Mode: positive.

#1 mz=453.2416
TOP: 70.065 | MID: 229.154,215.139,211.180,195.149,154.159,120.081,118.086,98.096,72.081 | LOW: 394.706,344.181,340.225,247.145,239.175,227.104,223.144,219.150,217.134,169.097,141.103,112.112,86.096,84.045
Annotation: By mass alone: 154.159 C10H20N+, 120.081 C8H10N+, 118.086 C5H12NO2+, 98.096 C6H12N+, 72.081 C4H10N+, 70.065 C4H8N+. Often a marker: 120.081 (phenylalanine immonium), 70.065 (proline immonium); isomers are possible. Ranked ion formulas (unconfirmed): C23H37N2O5S+ (score 0.37, explains 86%). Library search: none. RT 4.9 min.

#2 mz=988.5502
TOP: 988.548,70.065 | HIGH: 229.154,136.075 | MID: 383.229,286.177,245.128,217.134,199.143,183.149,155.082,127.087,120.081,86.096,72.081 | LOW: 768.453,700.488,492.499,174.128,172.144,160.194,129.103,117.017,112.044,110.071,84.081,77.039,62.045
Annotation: Ion C51H74N9O11+, likely [M+H]+ of C51H73N9O11; structure open. Likely class: Carboxylic acids and derivatives. RT 4.9 min.
Peak assignments: 988.548 C51H74N9O11+ precursor; 492.499 C30H62N5+; 245.128 C14H17N2O2+; 229.154 C11H21N2O3+; 217.134 C13H17N2O+; 183.149 C10H19N2O+; 174.128 C12H16N+; 172.144 C8H18N3O+; 155.082 C7H11N2O2+; 136.075 C8H10NO+; 127.087 C6H11N2O+; 120.081 C8H10N+; 110.071 C5H8N3+; 86.096 C5H12N+; 84.081 C5H10N+; 72.081 C4H10N+; 70.065 C4H8N+

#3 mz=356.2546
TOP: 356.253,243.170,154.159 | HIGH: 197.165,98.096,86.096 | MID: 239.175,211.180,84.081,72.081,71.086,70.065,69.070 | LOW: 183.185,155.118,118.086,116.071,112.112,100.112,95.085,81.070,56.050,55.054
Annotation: Ion C18H34N3O4+, likely [M+H]+ of C18H33N3O4; structure open. Likely class: Carboxylic acids and derivatives. RT 5.0 min.
Peak assignments: 356.253 C18H34N3O4+ precursor; 243.170 C12H23N2O3+; 239.175 C13H23N2O2+; 211.180 C12H23N2O+; 197.165 C11H21N2O+; 154.159 C10H20N+; 116.071 C5H10NO2+; 98.096 C6H12N+; 95.085 C7H11+; 86.096 C5H12N+; 84.081 C5H10N+; 72.081 C4H10N+; 71.086 C5H11+; 70.065 C4H8N+; 69.070 C5H9+

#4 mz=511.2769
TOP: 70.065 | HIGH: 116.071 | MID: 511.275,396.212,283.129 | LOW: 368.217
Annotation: By mass alone: 116.071 C5H10NO2+, 70.065 C4H8N+. Often a marker: 70.065 (proline immonium); isomers are possible. Ranked ion formulas (unconfirmed): C24H39N4O8+ (score 0.23, explains 100%). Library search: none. RT 4.9 min.

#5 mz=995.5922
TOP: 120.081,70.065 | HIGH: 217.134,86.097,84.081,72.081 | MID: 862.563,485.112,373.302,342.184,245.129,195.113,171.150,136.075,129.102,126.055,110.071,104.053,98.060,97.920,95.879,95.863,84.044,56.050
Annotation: Tentatively CC(C)CC(NC(=O)C(Cc1ccccc1)NC(=O)C1CCCN1C(=O)C1CCCN1C(=O)C(NC(=O)C(NC(=O)C(NC(=O)C1CCCN1)C(C)C)C(C)C)C(C)C)C(=O)NC(CCC(N)=O)C(=O)O or a related isomer (C50H78N10O11, [M+H]+). RT 5.0 min.
Peak assignments: 862.563 C44H76N7O10+; 373.302 C16H37N8O2+; 245.129 C14H17N2O2+; 217.134 C13H17N2O+; 195.113 C10H15N2O2+; 171.150 C9H19N2O+; 136.075 C8H10NO+; 129.102 C6H13N2O+; 126.055 C6H8NO2+; 120.081 C8H10N+; 110.071 C5H8N3+; 98.060 C5H8NO+; 86.097 C5H12N+; 84.081 C5H10N+; 84.044 C4H6NO+; 72.081 C4H10N+; 70.065 C4H8N+; 56.050 C3H6N+

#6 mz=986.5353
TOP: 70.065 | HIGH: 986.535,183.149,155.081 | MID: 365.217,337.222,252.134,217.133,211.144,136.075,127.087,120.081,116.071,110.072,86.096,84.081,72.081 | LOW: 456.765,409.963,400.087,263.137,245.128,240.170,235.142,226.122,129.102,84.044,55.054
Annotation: Tentatively CCC(C)C(NC(=O)C1CCCN1C(=O)CNC(=O)C1CCCN1C(=O)C(Cc1ccccc1)NC(=O)C1CCCN1C(=O)C(Cc1ccc(O)cc1)NC(=O)C(N)C(C)C)C(=O)N1CCCC1C(=O)O or a related isomer (C51H71N9O11, [M+H]+). RT 4.9 min.
Structure candidates for C51H71N9O11 [M+H]+, most likely first: 0.35 CCC(C)C(NC(=O)C1CCCN1C(=O)CNC(=O)C1CCCN1C(=O)C(Cc1ccccc1)NC(=O)C1CCCN1C(=O)C(Cc1ccc(O)cc1)NC(=O)C(N)C(C)C)C(=O)N1CCCC1C(=O)O; 0.65 not listed
Peak assignments: 986.535 C51H72N9O11+ precursor; 252.134 C12H18N3O3+; 245.128 C14H17N2O2+; 240.170 C12H22N3O2+; 217.133 C13H17N2O+; 211.144 C11H19N2O2+; 183.149 C10H19N2O+; 155.081 C7H11N2O2+; 136.075 C8H10NO+; 129.102 C6H13N2O+; 127.087 C6H11N2O+; 120.081 C8H10N+; 116.071 C5H10NO2+; 110.072 C5H8N3+; 86.096 C5H12N+; 84.081 C5H10N+; 84.044 C4H6NO+; 72.081 C4H10N+; 70.065 C4H8N+

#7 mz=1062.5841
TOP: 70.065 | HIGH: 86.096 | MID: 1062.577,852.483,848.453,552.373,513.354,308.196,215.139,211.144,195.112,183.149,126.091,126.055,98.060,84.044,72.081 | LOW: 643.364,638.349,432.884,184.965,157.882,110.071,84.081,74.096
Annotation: By mass alone: 126.091 C7H12NO+, 126.055 C6H8NO2+, 98.060 C5H8NO+, 86.096 C5H12N+, 84.044 C4H6NO+, 72.081 C4H10N+, 70.065 C4H8N+. Often a marker: 86.096 (leucine or isoleucine immonium), 70.065 (proline immonium); isomers are possible. Formula: undetermined. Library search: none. RT 4.9 min.

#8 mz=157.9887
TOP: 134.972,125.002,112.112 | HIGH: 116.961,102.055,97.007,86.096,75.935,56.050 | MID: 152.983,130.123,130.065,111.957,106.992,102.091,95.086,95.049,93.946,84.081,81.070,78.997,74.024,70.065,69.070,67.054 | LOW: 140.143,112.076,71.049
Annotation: Formula: undetermined. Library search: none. RT 5.0 min.

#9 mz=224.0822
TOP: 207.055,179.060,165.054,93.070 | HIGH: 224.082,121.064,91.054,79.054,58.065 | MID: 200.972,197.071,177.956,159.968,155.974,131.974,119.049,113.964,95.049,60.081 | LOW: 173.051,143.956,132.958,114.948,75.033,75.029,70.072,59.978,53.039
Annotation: Composition C13H10N3O+; not identified further. RT 5.0 min.

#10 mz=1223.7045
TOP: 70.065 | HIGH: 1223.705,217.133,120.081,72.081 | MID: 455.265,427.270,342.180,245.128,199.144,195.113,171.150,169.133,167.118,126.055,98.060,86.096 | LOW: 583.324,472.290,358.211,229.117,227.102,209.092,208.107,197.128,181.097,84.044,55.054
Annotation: Best ion formula, uncertain: C60H95N12O15+. RT 5.0 min.
Peak assignments: 1223.705 C60H95N12O15+ precursor; 472.290 C24H42NO8+; 427.270 C24H35N4O3+; 342.180 C19H24N3O3+; 245.128 C14H17N2O2+; 217.133 C13H17N2O+; 209.092 C10H13N2O3+; 199.144 C10H19N2O2+; 197.128 C10H17N2O2+; 195.113 C10H15N2O2+; 171.150 C9H19N2O+; 169.133 C9H17N2O+; 167.118 C9H15N2O+; 126.055 C6H8NO2+; 120.081 C8H10N+; 98.060 C5H8NO+; 86.096 C5H12N+; 84.044 C4H6NO+; 72.081 C4H10N+; 70.065 C4H8N+

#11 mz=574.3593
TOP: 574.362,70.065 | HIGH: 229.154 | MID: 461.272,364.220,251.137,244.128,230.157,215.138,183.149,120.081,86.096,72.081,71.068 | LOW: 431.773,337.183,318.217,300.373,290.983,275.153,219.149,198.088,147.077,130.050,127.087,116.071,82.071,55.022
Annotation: By mass alone: 120.081 C8H10N+, 86.096 C5H12N+, 72.081 C4H10N+, 70.065 C4H8N+. Often a marker: 70.065 (proline immonium); isomers are possible. Formula: undetermined. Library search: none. RT 4.9 min.

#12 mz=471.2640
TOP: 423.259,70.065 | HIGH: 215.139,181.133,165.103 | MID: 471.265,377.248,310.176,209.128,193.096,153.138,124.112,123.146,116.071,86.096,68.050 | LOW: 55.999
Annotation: Precursor loses CH4S to 423.259. By mass alone: 165.103 C9H13N2O+, 86.096 C5H12N+, 70.065 C4H8N+, 68.050 C4H6N+. Often a marker: 86.096 (leucine or isoleucine immonium), 70.065 (proline immonium); isomers are possible. Ranked ion formulas (unconfirmed): C22H39N4O5S+ (score 0.25, explains 72%). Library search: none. RT 4.9 min.

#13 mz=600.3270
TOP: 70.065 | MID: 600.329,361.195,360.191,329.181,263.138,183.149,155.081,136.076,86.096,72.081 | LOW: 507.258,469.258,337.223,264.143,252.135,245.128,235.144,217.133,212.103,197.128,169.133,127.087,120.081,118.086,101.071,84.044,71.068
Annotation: By mass alone: 155.081 C7H11N2O2+, 136.076 C8H10NO+, 86.096 C5H12N+, 72.081 C4H10N+, 70.065 C4H8N+. Often a marker: 70.065 (proline immonium); isomers are possible. Formula: undetermined. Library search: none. RT 4.9 min.

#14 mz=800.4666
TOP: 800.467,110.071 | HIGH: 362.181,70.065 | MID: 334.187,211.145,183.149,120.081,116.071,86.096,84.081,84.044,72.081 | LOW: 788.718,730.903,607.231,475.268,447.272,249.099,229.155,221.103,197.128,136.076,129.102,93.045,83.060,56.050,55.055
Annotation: By mass alone: 120.081 C8H10N+, 116.071 C5H10NO2+, 110.071 C5H8N3+, 86.096 C5H12N+, 84.081 C5H10N+, 84.044 C4H6NO+, 72.081 C4H10N+, 70.065 C4H8N+. Often a marker: 110.071 (histidine immonium), 86.096 (leucine or isoleucine immonium), 70.065 (proline immonium); isomers are possible. Formula: undetermined. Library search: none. RT 5.0 min.

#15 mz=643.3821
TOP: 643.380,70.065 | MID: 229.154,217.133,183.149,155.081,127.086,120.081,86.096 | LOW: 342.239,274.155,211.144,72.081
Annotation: Tentatively CCC(C)C(NC(=O)C1CCCN1C(=O)C(Cc1ccccc1)NC(=O)C1CCCN1C(=O)CN)C(=O)NC(CC(C)C)C(=O)O or a related isomer (C33H50N6O7, [M+H]+). Likely class: Polypeptides. RT 5.0 min.
Structure candidates for C33H50N6O7 [M+H]+, most likely first: 0.19 CCC(C)C(NC(=O)C1CCCN1C(=O)C(Cc1ccccc1)NC(=O)C1CCCN1C(=O)CN)C(=O)NC(CC(C)C)C(=O)O; 0.12 CCC(C)C(NC(=O)C(NC(=O)C1CCCN1C(=O)C(Cc1ccccc1)NC(=O)C1CCCN1C(=O)CN)C(C)CC)C(=O)O; 0.69 not listed
Peak assignments: 643.380 C33H51N6O7+ precursor; 229.154 C11H21N2O3+; 217.133 C13H17N2O+; 183.149 C10H19N2O+; 155.081 C7H11N2O2+; 127.086 C6H11N2O+; 120.081 C8H10N+; 86.096 C5H12N+; 70.065 C4H8N+

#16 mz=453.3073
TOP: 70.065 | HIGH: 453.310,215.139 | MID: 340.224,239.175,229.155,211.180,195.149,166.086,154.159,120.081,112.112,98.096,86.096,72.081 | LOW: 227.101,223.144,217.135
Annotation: Ion C23H41N4O5+, likely [M+H]+ of C23H40N4O5; structure open. A better scan would help confirm this. RT 4.9 min.
Peak assignments: 453.310 C23H41N4O5+ precursor; 239.175 C13H23N2O2+; 229.155 C11H21N2O3+; 223.144 C12H19N2O2+; 215.139 C10H19N2O3+; 211.180 C12H23N2O+; 195.149 C11H19N2O+; 166.086 C9H12NO2+; 154.159 C10H20N+; 120.081 C8H10N+; 112.112 C7H14N+; 98.096 C6H12N+; 86.096 C5H12N+; 72.081 C4H10N+; 70.065 C4H8N+

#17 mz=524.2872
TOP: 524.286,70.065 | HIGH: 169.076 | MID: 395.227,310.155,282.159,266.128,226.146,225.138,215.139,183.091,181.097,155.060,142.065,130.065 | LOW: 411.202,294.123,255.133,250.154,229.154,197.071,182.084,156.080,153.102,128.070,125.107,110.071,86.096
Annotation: By mass alone: 142.065 C10H8N+, 130.065 C9H8N+, 110.071 C5H8N3+, 86.096 C5H12N+, 70.065 C4H8N+. Often a marker: 130.065 (indole methylene), 70.065 (proline immonium); isomers are possible. Ranked ion formulas (unconfirmed): C28H38N5O5+ (score 0.13, explains 100%). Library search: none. RT 5.0 min.

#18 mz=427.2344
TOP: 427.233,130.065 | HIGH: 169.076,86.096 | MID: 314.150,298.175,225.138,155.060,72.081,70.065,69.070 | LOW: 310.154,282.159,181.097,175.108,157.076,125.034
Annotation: Best ion formula, uncertain: C23H31N4O4+. RT 5.0 min.
Peak assignments: 427.233 C23H31N4O4+ precursor; 314.150 C17H20N3O3+; 298.175 C14H24N3O4+; 282.159 C17H20N3O+; 225.138 C15H17N2+; 169.076 C11H9N2+; 155.060 C10H7N2+; 130.065 C9H8N+; 86.096 C5H12N+; 72.081 C4H10N+; 70.065 C4H8N+; 69.070 C5H9+

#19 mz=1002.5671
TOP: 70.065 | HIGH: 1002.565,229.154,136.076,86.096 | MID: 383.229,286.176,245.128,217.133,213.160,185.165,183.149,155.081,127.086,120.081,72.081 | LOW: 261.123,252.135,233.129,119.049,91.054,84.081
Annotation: Best ion formula, uncertain: C52H76N9O11+. RT 5.0 min.
Peak assignments: 1002.565 C52H76N9O11+ precursor; 286.176 C13H24N3O4+; 245.128 C14H17N2O2+; 229.154 C11H21N2O3+; 217.133 C13H17N2O+; 213.160 C11H21N2O2+; 185.165 C10H21N2O+; 183.149 C10H19N2O+; 155.081 C7H11N2O2+; 136.076 C8H10NO+; 127.086 C6H11N2O+; 120.081 C8H10N+; 86.096 C5H12N+; 72.081 C4H10N+; 70.065 C4H8N+

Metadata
Species: Pseudomonas aeruginosa
Acquired on: Q Exactive
Preparation in this study: Overnight LB cultures extracted with ethyl acetate then methanol, methanol, or ethanol; Q Exactive with Vanquish UHPLC, C18 column, positive mode, water/acetonitrile with 0.1% formic acid, data-dependent MS/MS.
Material: culture
Medium: Lysogeny Broth (LB)
Extract: ethanol
Strain: isolate VVP68
Health: cystic fibrosis clinical isolate
Project: P aeruginosa specialized metabolome
Tags: cystic fibrosis, pseudomonas
Accession: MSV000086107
